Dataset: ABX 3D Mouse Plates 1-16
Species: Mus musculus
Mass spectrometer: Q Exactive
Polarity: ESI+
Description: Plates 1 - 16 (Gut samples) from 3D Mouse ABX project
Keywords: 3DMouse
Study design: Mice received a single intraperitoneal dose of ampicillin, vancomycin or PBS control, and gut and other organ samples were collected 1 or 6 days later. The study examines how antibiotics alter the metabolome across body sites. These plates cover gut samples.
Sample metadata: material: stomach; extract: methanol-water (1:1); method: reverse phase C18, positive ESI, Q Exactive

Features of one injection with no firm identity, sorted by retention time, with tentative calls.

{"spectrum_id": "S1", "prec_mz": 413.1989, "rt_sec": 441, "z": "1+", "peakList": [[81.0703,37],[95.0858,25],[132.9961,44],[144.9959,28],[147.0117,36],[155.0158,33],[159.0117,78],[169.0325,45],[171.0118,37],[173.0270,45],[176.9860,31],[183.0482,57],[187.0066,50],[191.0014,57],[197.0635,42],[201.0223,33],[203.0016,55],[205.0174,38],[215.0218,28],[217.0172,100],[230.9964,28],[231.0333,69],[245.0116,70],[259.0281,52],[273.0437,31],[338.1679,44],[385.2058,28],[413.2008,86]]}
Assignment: Mass differences fit CO to 385.2058. Ranked ion formulas (unconfirmed): C21H33O6S+ (score 0.69, explains 95%). Top candidate: [M+H]+ of C21H32O6S. Under C21H33O6S+: main product ions: 385.2058 C20H33O5S+, 273.0437 C11H13O6S+, 259.0281 C10H11O6S+, 245.0116 C9H9O6S+, 231.0333 C9H11O5S+, 230.9964 C8H7O6S+, 217.0172 C8H9O5S+, 205.0174 C7H9O5S+, 203.0016 C7H7O5S+, 201.0223 C8H9O4S+, 197.0635 C10H13O2S+, 191.0014 C6H7O5S+, 187.0066 C7H7O4S+, 183.0482 C9H11O2S+, 176.9860 C5H5O5S+, 173.0270 C7H9O3S+, 171.0118 C7H7O3S+, 169.0325 C8H9O2S+, 159.0117 C6H7O3S+, 155.0158 C7H7O2S+, 147.0117 C5H7O3S+, 144.9959 C5H5O3S+, 132.9961 C4H5O3S+, 95.0858 C7H11+, 81.0703 C6H9+.

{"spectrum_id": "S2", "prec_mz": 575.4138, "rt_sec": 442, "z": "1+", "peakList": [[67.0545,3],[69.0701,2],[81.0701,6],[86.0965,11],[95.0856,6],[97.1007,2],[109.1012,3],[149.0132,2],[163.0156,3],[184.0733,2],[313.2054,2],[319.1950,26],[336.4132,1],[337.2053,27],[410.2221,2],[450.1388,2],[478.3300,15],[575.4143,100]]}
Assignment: By mass alone: 109.1012 C8H13+, 97.1007 C7H13+, 95.0856 C7H11+, 86.0965 C5H12N+, 81.0701 C6H9+, 69.0701 C5H9+, 67.0545 C5H7+.

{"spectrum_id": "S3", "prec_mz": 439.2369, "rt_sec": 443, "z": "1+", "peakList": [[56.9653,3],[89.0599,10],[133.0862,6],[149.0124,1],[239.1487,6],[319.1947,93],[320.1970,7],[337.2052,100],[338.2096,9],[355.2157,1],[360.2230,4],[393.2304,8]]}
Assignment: By mass alone: 133.0862 C6H13O3+, 89.0599 C4H9O2+.

{"spectrum_id": "S4", "prec_mz": 263.2370, "rt_sec": 443, "z": "1+", "peakList": [[57.0704,15,"C4H9+"],[67.0546,66,"C5H7+"],[69.0702,19,"C5H9+"],[79.0545,14,"C6H7+"],[81.0701,99,"C6H9+"],[83.0857,21,"C6H11+"],[91.0543,11,"C7H7+"],[93.0700,23,"C7H9+"],[95.0856,100,"C7H11+"],[97.1013,12,"C7H13+"],[105.0699,11,"C8H9+"],[107.0856,18,"C8H11+"],[109.1013,68,"C8H13+"],[119.0856,16,"C9H11+"],[121.1013,25,"C9H13+"],[123.1169,33,"C9H15+"],[133.1013,22,"C10H13+"],[135.1169,18,"C10H15+"],[137.1326,13,"C10H17+"],[147.1169,18,"C11H15+"],[149.1327,17,"C11H17+"],[151.1483,12,"C11H19+"],[161.1327,20,"C12H17+"],[163.1484,16,"C12H19+"],[165.1640,14,"C12H21+"],[175.1484,15,"C13H19+"],[245.2266,45,"C18H29+"],[263.2371,95,"C18H31O+ (precursor)"]]}
Assignment: Ion formula C18H31O+; adduct and structure open.

{"spectrum_id": "S5", "prec_mz": 309.2423, "rt_sec": 444, "z": "1+", "peakList": [[55.0548,17,"C4H7+"],[67.0547,44,"C5H7+"],[69.0703,21,"C5H9+"],[71.0860,21,"C5H11+"],[79.0545,25,"C6H7+"],[81.0701,41,"C6H9+"],[83.0858,16,"C6H11+"],[91.0544,14,"C7H7+"],[93.0700,42,"C7H9+"],[95.0492,18,"C6H7O+"],[95.0857,35,"C7H11+"],[97.1013,23,"C7H13+"],[99.0806,21,"C6H11O+"],[105.0701,15,"C8H9+"],[107.0858,38,"C8H11+"],[109.1013,29,"C8H13+"],[119.0858,13,"C9H11+"],[121.1014,25,"C9H13+"],[125.0963,21,"C8H13O+"],[133.1014,20,"C10H13+"],[135.1170,28,"C10H15+"],[147.1170,17,"C11H15+"],[149.1326,16,"C11H17+"],[151.1120,26,"C10H15O+"],[161.1328,17,"C12H17+"],[259.2053,14,"C18H27O+"],[277.2165,100,"C18H29O2+"],[309.2420,23,"C19H33O3+ (precursor)"]]}
Assignment: Tentatively the lipid FA 18:3;O methyl ester (C19H32O3, [M+H]+).

{"spectrum_id": "S6", "prec_mz": 482.4053, "rt_sec": 445, "z": "1+", "peakList": [[57.0703,1],[71.0859,1],[85.1016,1],[87.0444,1],[89.0599,100],[107.0704,2],[133.0862,60],[177.1125,17],[195.1229,4],[239.1497,2],[283.1753,38,"C12H27O7+"],[284.1787,2],[447.3504,1]]}
Assignment: Ion C25H56NO7+, likely [M+NH4]+ of C25H52O7; structure open. Class: Organooxygen compounds.
Structure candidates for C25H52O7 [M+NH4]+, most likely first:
CCCCCCCCCCCCCOCCOCCOCCOCCOCCOCCO: 27%
CCCCCCCCCCCC(C)OCCOCCOCCOCCOCCOCCO (in silico): 8%
something else: 65%

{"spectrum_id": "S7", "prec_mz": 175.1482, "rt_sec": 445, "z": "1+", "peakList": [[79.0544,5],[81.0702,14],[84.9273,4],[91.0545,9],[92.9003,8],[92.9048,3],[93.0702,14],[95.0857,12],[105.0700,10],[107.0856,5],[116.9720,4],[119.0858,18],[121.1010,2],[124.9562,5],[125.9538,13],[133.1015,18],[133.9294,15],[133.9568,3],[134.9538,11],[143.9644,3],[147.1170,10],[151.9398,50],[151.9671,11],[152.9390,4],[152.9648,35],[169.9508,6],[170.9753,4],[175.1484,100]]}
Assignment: Ion formula probably C13H19+.

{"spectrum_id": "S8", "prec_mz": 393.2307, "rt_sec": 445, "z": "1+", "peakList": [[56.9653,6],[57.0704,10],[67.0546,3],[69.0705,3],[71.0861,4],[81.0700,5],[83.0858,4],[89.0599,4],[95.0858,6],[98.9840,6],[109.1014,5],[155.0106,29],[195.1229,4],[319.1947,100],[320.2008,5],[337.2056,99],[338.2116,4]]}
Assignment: By mass alone: 109.1014 C8H13+, 95.0858 C7H11+, 81.0700 C6H9+, 57.0704 C4H9+. Ranked ion formulas (unconfirmed): C19H37O6S+ (score 0.10, explains 82%).

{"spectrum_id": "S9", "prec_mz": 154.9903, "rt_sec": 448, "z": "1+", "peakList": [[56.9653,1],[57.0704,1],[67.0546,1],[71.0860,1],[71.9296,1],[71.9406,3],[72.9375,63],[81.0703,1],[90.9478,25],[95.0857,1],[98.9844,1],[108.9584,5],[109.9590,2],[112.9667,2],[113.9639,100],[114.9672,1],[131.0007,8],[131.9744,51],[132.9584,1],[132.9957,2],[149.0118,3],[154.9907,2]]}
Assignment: Likely inorganic or metal-containing ion.

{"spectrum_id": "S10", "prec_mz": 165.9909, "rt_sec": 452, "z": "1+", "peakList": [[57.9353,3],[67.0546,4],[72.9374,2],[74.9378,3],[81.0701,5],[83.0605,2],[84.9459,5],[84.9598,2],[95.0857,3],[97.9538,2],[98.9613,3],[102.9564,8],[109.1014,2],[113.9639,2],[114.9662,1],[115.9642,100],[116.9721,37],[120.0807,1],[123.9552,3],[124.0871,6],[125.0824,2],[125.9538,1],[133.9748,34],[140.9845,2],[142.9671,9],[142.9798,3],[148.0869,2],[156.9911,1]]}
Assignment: Likely inorganic or metal-containing ion.

{"spectrum_id": "S11", "prec_mz": 295.2630, "rt_sec": 453, "z": "1+", "peakList": [[55.0548,21,"C4H7+"],[57.0704,28,"C4H9+"],[67.0546,35,"C5H7+"],[69.0703,66,"C5H9+"],[71.0859,19,"C5H11+"],[81.0702,78,"C6H9+"],[83.0858,60,"C6H11+"],[93.0699,28,"C7H9+"],[95.0856,80,"C7H11+"],[97.1014,56,"C7H13+"],[105.0700,18,"C8H9+"],[107.0857,25,"C8H11+"],[109.1014,54,"C8H13+"],[111.1170,24,"C8H15+"],[119.0857,25,"C9H11+"],[121.1014,38,"C9H13+"],[123.1170,30,"C9H15+"],[133.1015,40,"C10H13+"],[135.1171,31,"C10H15+"],[147.1171,30,"C11H15+"],[149.1326,35,"C11H17+"],[161.1329,28,"C12H17+"],[163.1488,17,"C12H19+"],[175.1482,18],[189.1646,19],[221.2262,18,"C16H29+"],[245.2270,100,"C18H29+"],[263.2372,73,"C18H31O+"]]}
Assignment: Tentatively the lipid FA 18:1;O methyl ester (C19H36O3, [M+H-H2O]+).

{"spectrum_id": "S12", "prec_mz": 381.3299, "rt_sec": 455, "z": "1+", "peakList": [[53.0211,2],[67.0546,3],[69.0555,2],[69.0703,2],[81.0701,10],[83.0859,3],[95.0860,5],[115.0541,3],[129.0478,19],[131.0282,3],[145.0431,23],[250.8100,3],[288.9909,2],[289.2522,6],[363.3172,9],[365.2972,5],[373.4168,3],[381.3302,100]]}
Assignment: By mass alone: 115.0541 C9H7+, 95.0860 C7H11+, 83.0859 C6H11+, 81.0701 C6H9+, 69.0703 C5H9+, 67.0546 C5H7+.

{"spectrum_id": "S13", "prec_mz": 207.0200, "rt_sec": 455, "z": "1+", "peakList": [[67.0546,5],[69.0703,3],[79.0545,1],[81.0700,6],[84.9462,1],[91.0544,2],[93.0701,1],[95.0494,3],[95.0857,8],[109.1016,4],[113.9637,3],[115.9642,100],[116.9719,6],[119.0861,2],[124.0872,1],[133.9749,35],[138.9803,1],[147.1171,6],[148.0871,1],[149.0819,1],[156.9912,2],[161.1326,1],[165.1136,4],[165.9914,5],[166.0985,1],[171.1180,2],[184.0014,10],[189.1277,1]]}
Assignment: No confident match or formula.

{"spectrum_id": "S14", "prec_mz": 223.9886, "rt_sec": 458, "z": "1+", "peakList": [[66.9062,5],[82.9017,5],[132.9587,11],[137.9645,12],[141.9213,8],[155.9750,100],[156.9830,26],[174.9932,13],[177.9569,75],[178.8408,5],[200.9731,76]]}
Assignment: Likely inorganic or metal-containing ion.

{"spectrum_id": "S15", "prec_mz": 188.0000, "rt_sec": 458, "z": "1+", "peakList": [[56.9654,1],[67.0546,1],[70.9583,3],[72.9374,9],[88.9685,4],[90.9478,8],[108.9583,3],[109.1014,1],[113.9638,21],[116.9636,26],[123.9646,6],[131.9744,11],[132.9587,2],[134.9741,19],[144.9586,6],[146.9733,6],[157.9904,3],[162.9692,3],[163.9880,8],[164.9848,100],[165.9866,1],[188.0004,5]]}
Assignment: Likely inorganic or metal-containing ion.

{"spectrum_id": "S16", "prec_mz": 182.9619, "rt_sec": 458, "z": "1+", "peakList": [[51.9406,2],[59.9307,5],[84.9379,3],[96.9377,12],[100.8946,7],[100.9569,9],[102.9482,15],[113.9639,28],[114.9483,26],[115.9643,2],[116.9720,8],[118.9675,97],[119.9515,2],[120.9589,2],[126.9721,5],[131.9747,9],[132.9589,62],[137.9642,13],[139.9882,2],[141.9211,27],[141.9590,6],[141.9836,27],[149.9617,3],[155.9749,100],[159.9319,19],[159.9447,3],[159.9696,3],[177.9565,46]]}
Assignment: Likely inorganic or metal-containing ion.

{"spectrum_id": "S17", "prec_mz": 194.1176, "rt_sec": 459, "z": "1+", "peakList": [[50.0510,1],[56.9653,2],[58.0656,19,"C3H8N+"],[70.9808,1],[81.0702,1],[95.0855,1],[107.0493,2],[108.9612,2],[109.1014,1],[109.9587,8],[111.9687,3],[112.9669,1],[130.9774,1],[131.0010,2],[135.0442,70,"C8H7O2+"],[136.0476,3],[141.0567,6],[148.9769,1],[150.0622,7],[152.0821,2],[153.9488,2],[157.0704,2],[157.0865,1],[166.0746,2],[170.9436,2],[176.0961,5],[194.1177,100,"C11H16NO2+ (precursor)"]]}
Assignment: Ion C11H16NO2+, likely [M+H]+ of C11H15NO2; structure open. A better scan would help confirm this.
Structure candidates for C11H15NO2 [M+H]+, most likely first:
Butyl 4-aminobenzoate, CCCCOC(=O)c1ccc(N)cc1: 29%
pentyl pyridine-4-carboxylate, CCCCCOC(=O)c1ccncc1: 4%
something else: 67%

{"spectrum_id": "S18", "prec_mz": 716.5528, "rt_sec": 459, "z": "1+", "peakList": [[51.0474,3],[71.0860,3],[75.9356,3],[87.0440,7,"C4H7O2+"],[89.0600,100,"C4H9O2+"],[133.0860,65,"C6H13O3+"],[174.8224,4],[177.1130,17,"C8H17O4+"],[465.4922,4],[503.3067,5,"C22H47O12+"],[533.2256,4],[679.3853,4]]}
Assignment: Ion C36H78NO12+, likely [M+NH4]+ of C36H74O12; structure open. Class: Organooxygen compounds.
Structure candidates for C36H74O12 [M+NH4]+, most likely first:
CCCCCCCCCCCCCCOCCOCCOCCOCCOCCOCCOCCOCCOCCOCCOCCO: 46%
something else: 54%

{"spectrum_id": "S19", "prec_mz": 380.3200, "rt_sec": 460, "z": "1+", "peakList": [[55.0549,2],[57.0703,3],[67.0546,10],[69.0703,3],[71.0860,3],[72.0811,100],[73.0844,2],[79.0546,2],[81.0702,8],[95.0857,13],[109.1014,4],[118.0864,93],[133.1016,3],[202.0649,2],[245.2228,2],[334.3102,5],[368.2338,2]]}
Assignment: By mass alone: 118.0864 C5H12NO2+, 95.0857 C7H11+, 81.0702 C6H9+, 72.0811 C4H10N+, 67.0546 C5H7+.
